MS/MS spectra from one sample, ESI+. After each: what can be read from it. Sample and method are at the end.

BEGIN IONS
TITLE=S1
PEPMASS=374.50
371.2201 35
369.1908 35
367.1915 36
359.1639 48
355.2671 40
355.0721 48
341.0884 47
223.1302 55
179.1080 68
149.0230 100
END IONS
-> Reads as siloxane background ion. A better scan would help confirm this. Confidence 0.93. RT 13.3 min.

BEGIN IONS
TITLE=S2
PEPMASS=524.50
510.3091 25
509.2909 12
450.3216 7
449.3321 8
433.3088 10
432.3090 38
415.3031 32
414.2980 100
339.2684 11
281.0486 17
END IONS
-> Reads as siloxane background ion. A better scan would help confirm this. Confidence 0.93. RT 13.3 min.

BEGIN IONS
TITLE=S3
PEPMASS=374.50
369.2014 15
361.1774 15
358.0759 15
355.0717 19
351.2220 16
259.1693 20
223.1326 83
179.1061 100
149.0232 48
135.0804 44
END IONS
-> Reads as siloxane background ion. A better scan would help confirm this. Confidence 0.93. RT 13.3 min.

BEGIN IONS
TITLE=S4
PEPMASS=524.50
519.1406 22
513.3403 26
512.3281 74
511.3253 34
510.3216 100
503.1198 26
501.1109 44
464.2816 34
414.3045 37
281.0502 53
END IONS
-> Reads as siloxane background ion. A better scan would help confirm this. Confidence 0.93. RT 13.2 min.

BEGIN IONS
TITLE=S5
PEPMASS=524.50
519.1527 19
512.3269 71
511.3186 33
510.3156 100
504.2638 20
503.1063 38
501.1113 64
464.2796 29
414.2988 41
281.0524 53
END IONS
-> Reads as siloxane background ion. A better scan would help confirm this. Confidence 0.93. RT 13.2 min.

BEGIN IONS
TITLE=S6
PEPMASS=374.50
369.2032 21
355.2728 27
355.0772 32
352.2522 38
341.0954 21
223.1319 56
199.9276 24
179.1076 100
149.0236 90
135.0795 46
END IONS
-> Reads as siloxane background ion. A better scan would help confirm this. Confidence 0.93. RT 13.3 min.

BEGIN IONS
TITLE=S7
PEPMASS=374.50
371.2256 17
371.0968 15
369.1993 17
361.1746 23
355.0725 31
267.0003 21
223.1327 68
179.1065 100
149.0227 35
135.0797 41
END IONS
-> Reads as siloxane background ion. A better scan would help confirm this. Confidence 0.93. RT 13.3 min.

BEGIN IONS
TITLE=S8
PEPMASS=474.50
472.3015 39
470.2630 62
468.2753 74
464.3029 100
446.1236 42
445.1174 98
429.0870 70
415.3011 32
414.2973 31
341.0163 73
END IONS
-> Reads as siloxane background ion. A better scan would help confirm this. Confidence 0.93. RT 13.3 min.

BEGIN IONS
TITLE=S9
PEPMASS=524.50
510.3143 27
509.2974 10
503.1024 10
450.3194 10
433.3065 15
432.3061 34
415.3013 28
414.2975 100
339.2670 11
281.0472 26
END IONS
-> Reads as siloxane background ion. A better scan would help confirm this. Confidence 0.93. RT 13.3 min.

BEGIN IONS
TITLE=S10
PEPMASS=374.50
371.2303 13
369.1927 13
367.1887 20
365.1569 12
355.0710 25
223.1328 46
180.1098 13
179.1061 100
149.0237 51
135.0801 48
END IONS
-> Reads as siloxane background ion. A better scan would help confirm this. Confidence 0.93. RT 13.3 min.

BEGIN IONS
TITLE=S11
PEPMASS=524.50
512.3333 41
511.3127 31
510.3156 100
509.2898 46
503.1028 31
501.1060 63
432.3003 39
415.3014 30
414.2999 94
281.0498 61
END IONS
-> Reads as siloxane background ion. A better scan would help confirm this. Confidence 0.93. RT 13.3 min.

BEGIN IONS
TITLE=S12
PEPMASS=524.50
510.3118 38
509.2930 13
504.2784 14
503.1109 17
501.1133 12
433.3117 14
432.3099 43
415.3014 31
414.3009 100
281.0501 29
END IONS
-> Reads as siloxane background ion. A better scan would help confirm this. Confidence 0.93. RT 13.3 min.

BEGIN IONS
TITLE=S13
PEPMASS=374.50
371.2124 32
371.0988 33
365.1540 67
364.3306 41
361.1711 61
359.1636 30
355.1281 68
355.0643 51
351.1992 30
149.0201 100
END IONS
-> Reads as siloxane background ion. A better scan would help confirm this. Confidence 0.93. RT 13.2 min.

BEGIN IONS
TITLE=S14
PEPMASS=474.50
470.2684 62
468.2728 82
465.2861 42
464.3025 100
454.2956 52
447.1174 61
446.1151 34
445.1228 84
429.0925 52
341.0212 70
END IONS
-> Reads as siloxane background ion. A better scan would help confirm this. Confidence 0.93. RT 13.3 min.

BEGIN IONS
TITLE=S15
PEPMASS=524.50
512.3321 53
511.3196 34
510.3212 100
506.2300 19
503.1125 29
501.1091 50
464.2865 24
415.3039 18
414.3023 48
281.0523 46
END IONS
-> Reads as siloxane background ion. A better scan would help confirm this. Confidence 0.93. RT 13.2 min.

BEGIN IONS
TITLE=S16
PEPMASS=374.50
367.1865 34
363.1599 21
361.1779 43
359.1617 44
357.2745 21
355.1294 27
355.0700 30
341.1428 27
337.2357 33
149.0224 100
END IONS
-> Reads as siloxane background ion. A better scan would help confirm this. Confidence 0.93. RT 13.2 min.

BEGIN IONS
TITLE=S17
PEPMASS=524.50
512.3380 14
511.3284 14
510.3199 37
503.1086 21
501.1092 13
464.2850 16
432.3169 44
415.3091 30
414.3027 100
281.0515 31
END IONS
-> Reads as siloxane background ion. A better scan would help confirm this. Confidence 0.93. RT 13.3 min.

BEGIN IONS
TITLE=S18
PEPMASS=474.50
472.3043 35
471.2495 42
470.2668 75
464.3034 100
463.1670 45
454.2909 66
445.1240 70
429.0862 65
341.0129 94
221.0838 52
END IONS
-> Reads as siloxane background ion. A better scan would help confirm this. Confidence 0.93. RT 13.3 min.

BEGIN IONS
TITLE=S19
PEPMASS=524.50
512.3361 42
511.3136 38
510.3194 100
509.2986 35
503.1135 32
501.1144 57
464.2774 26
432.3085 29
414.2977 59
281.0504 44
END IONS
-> Reads as siloxane background ion. A better scan would help confirm this. Confidence 0.93. RT 13.2 min.

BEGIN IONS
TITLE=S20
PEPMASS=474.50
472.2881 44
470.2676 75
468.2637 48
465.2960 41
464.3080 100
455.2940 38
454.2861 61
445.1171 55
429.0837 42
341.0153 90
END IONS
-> Reads as siloxane background ion. A better scan would help confirm this. Confidence 0.93. RT 13.3 min.

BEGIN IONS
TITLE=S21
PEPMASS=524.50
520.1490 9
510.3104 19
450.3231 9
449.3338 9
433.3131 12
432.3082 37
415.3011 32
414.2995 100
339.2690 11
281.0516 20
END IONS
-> Reads as siloxane background ion. A better scan would help confirm this. Confidence 0.93. RT 13.3 min.

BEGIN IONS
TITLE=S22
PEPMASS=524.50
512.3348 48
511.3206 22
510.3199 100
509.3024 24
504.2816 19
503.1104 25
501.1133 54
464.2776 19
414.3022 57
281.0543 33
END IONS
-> Reads as siloxane background ion. A better scan would help confirm this. Confidence 0.93. RT 13.2 min.

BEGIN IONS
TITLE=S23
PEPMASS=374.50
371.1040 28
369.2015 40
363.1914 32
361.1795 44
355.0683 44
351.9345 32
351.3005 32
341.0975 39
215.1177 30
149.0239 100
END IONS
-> Reads as siloxane background ion. A better scan would help confirm this. Confidence 0.93. RT 13.2 min.

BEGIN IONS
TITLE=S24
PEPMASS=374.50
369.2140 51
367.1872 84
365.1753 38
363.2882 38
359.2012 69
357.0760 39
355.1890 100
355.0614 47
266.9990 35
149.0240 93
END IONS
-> Reads as siloxane background ion. A better scan would help confirm this. Confidence 0.93. RT 13.2 min.

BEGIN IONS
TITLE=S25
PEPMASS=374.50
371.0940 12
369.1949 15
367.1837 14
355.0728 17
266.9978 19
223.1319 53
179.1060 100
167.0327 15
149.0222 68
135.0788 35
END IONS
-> Reads as siloxane background ion. A better scan would help confirm this. Confidence 0.93. RT 13.3 min.

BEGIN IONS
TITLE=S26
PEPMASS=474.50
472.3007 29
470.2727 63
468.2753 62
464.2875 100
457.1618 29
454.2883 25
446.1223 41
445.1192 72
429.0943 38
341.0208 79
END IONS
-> Reads as siloxane background ion. A better scan would help confirm this. Confidence 0.93. RT 13.3 min.

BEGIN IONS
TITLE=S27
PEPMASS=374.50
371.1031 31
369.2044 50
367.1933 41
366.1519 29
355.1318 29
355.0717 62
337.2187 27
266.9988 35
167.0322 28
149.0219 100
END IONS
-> Reads as siloxane background ion. A better scan would help confirm this. Confidence 0.93. RT 13.2 min.

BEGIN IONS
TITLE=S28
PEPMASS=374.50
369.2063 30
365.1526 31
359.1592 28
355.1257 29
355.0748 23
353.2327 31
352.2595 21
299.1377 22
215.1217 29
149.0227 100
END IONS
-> Reads as siloxane background ion. A better scan would help confirm this. Confidence 0.93. RT 13.2 min.

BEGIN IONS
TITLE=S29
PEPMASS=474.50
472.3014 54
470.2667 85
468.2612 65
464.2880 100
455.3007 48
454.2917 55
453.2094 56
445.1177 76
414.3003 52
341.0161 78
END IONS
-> Reads as siloxane background ion. A better scan would help confirm this. Confidence 0.93. RT 13.3 min.

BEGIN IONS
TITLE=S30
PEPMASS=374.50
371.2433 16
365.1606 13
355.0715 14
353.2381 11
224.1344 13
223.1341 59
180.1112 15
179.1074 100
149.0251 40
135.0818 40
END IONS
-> Reads as siloxane background ion. A better scan would help confirm this. Confidence 0.93. RT 13.3 min.

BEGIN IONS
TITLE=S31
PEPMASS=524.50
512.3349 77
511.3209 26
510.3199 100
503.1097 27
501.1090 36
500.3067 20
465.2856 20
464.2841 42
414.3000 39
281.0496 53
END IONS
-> Reads as siloxane background ion. A better scan would help confirm this. Confidence 0.93. RT 13.2 min.

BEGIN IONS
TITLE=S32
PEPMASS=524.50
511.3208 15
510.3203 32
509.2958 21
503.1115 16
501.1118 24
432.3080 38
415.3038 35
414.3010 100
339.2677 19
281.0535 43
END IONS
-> Reads as siloxane background ion. A better scan would help confirm this. Confidence 0.93. RT 13.3 min.

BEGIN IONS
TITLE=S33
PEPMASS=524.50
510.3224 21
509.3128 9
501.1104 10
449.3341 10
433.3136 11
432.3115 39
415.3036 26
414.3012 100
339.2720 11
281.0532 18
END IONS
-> Reads as siloxane background ion. A better scan would help confirm this. Confidence 0.93. RT 13.3 min.

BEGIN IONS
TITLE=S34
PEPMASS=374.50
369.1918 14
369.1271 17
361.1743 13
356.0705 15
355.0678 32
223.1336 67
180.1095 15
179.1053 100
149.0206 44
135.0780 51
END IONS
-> Reads as siloxane background ion. A better scan would help confirm this. Confidence 0.93. RT 13.3 min.

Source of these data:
Organism: Homo sapiens
Instrument: TripleTOF 5600+
Method: SWATH positive mode
Clinical group: NASH with hepatocellular carcinoma
Material: serum
Study: Metabolomics and Lipidomics Screening Reveal Reprogrammed Signaling Pathways toward Cancer Development in Non-Alcoholic Steatohepatitis
Accession: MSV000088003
